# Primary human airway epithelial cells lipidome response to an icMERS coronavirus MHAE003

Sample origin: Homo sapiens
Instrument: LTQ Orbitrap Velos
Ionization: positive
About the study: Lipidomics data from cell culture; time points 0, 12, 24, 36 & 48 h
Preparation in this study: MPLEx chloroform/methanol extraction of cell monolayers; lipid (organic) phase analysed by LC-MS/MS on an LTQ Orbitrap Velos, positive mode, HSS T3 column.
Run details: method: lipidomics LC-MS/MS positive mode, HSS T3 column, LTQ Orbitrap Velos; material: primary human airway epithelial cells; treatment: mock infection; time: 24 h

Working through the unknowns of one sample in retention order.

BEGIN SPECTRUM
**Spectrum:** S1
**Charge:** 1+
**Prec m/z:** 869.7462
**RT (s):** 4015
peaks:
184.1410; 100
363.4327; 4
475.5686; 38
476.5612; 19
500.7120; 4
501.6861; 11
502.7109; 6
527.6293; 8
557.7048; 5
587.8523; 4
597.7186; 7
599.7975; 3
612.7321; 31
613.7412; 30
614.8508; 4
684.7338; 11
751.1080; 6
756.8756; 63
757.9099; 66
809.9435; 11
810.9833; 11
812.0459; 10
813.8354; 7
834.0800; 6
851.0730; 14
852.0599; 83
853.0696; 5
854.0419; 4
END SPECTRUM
Best ion formula, uncertain: C51H102N2O6P+. This scan alone may not settle the call. Some main peaks are unassigned, so the spectrum may be mixed.

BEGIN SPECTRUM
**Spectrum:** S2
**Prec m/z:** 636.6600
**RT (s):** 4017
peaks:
95.0855; 26 C7H11+
97.1014; 28 C7H13+
109.1016; 23 C8H13+
111.1171; 15 C8H15+
123.1167; 19 C9H15+
130.0863; 21 C6H12NO2+
138.1280; 32 C9H16N+
267.2682; 63 C18H35O+
281.2836; 59 C19H37O+
282.3154; 15 C19H40N+
296.2946; 54 C19H38NO+
296.3312; 17 C20H42N+
298.3102; 46 C19H40NO+
300.3261; 16 C19H42NO+
309.3147; 12 C21H41O+
314.3063; 20 C19H40NO2+
323.3302; 64 C22H43O+
324.3288; 14
324.3625; 18 C22H46N+
337.3465; 66 C23H45O+
338.3754; 20
352.3618; 45
354.3729; 14 C23H48NO+
370.4014; 14
580.4794; 16
606.6559; 14 C41H84NO+ (loss of CH2O)
618.5938; 30
618.6595; 100
END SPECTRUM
Best ion formula, uncertain: C42H86NO2+. This scan alone may not settle the call.

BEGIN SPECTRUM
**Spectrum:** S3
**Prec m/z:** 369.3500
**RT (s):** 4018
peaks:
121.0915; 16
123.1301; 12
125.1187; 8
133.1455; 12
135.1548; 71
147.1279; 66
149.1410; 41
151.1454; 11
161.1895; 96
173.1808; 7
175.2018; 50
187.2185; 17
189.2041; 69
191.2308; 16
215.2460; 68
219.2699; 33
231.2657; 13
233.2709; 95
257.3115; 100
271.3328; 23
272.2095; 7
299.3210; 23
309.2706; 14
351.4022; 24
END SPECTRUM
The ion is C27H45+. This scan alone may not settle the call. Some main peaks are unassigned, so the spectrum may be mixed.

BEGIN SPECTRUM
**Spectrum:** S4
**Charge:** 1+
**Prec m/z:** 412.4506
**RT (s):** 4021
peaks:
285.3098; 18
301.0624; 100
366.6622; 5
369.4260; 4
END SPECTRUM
The ion is C27H58NO+. This scan alone may not settle the call. Some main peaks are unassigned, so the spectrum may be mixed.

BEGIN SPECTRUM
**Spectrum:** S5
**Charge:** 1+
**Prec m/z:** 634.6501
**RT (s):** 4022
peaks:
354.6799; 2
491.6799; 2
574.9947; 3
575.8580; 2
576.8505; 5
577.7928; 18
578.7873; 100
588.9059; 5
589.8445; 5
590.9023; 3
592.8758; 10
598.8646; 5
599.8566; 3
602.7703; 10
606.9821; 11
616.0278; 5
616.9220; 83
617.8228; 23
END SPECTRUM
Best ion formula, uncertain: C42H84NO2+. This scan alone may not settle the call.

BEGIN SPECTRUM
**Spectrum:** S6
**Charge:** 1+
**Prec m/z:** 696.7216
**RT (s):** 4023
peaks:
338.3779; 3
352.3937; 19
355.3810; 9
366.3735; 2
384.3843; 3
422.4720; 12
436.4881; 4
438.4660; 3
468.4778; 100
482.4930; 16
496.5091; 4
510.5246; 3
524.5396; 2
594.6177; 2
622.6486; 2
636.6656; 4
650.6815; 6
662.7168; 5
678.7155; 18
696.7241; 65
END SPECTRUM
Candidate ion formulas, none certain: C45H94NO3+ (score 0.54, explains 97%). Assuming C45H94NO3+: fragments: 678.7155 C45H92NO2+, 650.6815 C43H88NO2+, 496.5091 C32H66NO2+, 482.4930 C31H64NO2+, 468.4778 C30H62NO2+, 436.4881 C30H62N+, 422.4720 C29H60N+, 352.3937 C24H50N+.

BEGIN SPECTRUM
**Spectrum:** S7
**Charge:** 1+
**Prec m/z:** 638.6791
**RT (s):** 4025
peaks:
95.0855; 7 C7H11+
97.1012; 8 C7H13+
109.1011; 6 C8H13+
111.1171; 4 C8H15+
123.1166; 4 C9H15+
282.3148; 11 C19H40N+
283.2632; 9 C18H35O2+
284.3318; 4 C19H42N+
296.3312; 12 C20H42N+
298.3115; 6 C19H40NO+
300.3261; 19 C19H42NO+
310.3109; 13 C20H40NO+
310.3457; 5 C21H44N+
311.2951; 7 C20H39O2+
324.3273; 7 C21H42NO+
324.3598; 6
325.3657; 5
338.3422; 16 C22H44NO+
352.3926; 15 C24H50N+
353.3959; 7
356.3884; 15 C23H50NO+
382.3696; 4
578.5806; 3
592.5989; 6
602.6136; 4
619.6984; 5
620.6766; 9
638.6848; 100 C42H88NO2+ precursor
END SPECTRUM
Best ion formula, uncertain: C42H88NO2+. This scan alone may not settle the call.

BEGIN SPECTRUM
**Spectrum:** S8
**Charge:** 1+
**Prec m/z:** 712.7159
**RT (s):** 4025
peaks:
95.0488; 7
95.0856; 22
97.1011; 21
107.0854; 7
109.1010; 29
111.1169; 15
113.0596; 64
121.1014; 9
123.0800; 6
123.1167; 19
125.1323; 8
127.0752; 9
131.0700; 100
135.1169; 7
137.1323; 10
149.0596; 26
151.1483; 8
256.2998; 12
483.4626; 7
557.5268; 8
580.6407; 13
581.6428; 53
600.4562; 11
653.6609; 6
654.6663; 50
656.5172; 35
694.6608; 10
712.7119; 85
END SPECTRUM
Small ions: 151.1483 C11H19+, 137.1323 C10H17+, 135.1169 C10H15+, 125.1323 C9H17+, 123.1167 C9H15+, 121.1014 C9H13+, 111.1169 C8H15+, 109.1010 C8H13+, 107.0854 C8H11+, 97.1011 C7H13+, 95.0856 C7H11+.

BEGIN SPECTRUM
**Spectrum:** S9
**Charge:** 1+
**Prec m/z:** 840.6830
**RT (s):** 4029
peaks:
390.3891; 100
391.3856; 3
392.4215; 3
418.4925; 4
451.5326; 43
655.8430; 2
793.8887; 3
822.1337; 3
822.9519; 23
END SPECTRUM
The ion is C49H95NO7P+. This scan alone may not settle the call.

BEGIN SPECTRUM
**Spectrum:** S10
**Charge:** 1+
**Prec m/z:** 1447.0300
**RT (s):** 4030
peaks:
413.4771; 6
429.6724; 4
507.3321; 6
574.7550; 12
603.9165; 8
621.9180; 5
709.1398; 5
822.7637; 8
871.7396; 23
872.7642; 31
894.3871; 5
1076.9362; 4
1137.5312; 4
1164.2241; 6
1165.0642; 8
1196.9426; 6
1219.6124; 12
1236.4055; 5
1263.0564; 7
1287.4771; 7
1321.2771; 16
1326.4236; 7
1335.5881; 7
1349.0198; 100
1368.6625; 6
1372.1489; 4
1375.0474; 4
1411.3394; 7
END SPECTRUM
Best ion formula, uncertain: C79H150NO17P2+. This ion alone may not settle the call.

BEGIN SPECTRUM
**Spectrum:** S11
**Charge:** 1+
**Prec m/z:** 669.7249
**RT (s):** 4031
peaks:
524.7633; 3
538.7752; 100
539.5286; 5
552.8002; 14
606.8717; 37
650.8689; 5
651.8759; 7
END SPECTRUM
Likely inorganic or metal-containing ion. This scan alone may not settle the call.

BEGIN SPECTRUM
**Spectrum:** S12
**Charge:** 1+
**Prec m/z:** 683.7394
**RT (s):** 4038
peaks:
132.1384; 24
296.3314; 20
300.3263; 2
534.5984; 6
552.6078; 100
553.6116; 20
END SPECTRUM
Likely inorganic or metal-containing ion.

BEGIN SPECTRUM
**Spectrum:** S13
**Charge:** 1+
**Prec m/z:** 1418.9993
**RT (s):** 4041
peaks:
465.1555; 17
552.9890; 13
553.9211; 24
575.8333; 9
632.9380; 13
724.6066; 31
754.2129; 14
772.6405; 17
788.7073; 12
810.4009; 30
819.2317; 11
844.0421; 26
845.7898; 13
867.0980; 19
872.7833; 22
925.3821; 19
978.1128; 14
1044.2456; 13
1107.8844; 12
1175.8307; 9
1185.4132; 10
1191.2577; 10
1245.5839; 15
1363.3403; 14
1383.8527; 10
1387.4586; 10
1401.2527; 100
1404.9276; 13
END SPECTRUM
Best ion formula, uncertain: C77H146NO17P2+. This scan alone may not settle the call. Some main peaks are unassigned, so the spectrum may be mixed.

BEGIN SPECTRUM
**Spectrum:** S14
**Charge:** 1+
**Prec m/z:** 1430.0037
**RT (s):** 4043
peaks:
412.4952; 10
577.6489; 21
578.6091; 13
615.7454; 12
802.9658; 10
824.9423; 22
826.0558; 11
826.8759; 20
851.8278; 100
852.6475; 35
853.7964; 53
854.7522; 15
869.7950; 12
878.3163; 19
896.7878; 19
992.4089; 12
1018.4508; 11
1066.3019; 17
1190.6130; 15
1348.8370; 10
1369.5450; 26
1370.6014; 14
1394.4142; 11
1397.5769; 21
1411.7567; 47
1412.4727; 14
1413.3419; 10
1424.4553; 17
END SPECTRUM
Best ion formula, uncertain: C79H147O17P2+. This ion alone may not settle the call. Some main peaks are unassigned, so the spectrum may be mixed.

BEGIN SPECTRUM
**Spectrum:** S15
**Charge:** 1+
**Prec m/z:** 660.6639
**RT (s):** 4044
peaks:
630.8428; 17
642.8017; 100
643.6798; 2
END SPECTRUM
The ion is C44H86NO2+. This scan alone may not settle the call. Some main peaks are unassigned, so the spectrum may be mixed.

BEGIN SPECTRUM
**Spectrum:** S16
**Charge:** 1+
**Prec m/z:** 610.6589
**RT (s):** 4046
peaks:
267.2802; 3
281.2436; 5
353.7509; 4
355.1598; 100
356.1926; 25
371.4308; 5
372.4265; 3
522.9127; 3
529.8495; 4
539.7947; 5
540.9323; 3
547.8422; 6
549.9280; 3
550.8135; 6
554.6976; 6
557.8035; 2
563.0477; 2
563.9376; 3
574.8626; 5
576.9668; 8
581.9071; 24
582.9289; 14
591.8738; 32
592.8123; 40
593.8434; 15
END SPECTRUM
Likely siloxane background ion. This scan alone may not settle the call.

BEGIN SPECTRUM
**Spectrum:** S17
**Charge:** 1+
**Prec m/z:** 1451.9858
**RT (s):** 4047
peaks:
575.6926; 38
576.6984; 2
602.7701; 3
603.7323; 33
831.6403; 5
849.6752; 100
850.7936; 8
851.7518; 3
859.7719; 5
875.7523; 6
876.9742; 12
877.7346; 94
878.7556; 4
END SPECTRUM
Best ion formula, uncertain: C79H146NaO17P2+. This scan alone may not settle the call. Some main peaks are unassigned, so the spectrum may be mixed.

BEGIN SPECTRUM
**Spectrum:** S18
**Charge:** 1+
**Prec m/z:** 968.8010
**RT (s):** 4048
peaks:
93.0698; 10 C7H9+
95.0855; 22 C7H11+
97.0648; 17 C6H9O+
97.1011; 14 C7H13+
107.0855; 9 C8H11+
109.1011; 16 C8H13+
111.1168; 7 C8H15+
121.1010; 23 C9H13+
123.1167; 8 C9H15+
135.1166; 20 C10H15+
137.1323; 3
149.1323; 9 C11H17+
154.0262; 20 C3H9NO4P+
163.1481; 4
184.0731; 16 C5H15NO4P+
210.0523; 7 C6H13NO5P+
247.2414; 3
261.2574; 5 C19H33+
265.2523; 9 C18H33O+
279.2678; 56 C19H35O+
310.3102; 100 C20H40NO+
339.2890; 9 C21H39O3+
376.2605; 12 C19H39NO4P+
408.2868; 9 C20H43NO5P+
474.2967; 7 C24H45NO6P+
532.5436; 7
561.5238; 17 C37H69O3+
630.5209; 17 C36H73NO5P+
END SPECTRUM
C57H111NO8P+; most likely C57H110NO8P as [M+H]+. No structure assigned.
Structure candidates for C57H110NO8P [M+H]+, most likely first: 0.10 CCCCCCCCC=CCCCCCCCC(=O)OC(COC=CCCCCCCCCCCCCCC)COP(=O)(O)OCCNC(=O)CCCCCCCCCCCCCCCCC; 0.90 other

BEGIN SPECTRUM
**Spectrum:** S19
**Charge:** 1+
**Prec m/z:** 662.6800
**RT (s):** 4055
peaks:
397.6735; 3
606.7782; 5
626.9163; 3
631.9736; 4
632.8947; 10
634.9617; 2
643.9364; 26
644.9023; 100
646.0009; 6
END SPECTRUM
Best ion formula, uncertain: C44H88NO2+. This scan alone may not settle the call. Some main peaks are unassigned, so the spectrum may be mixed.
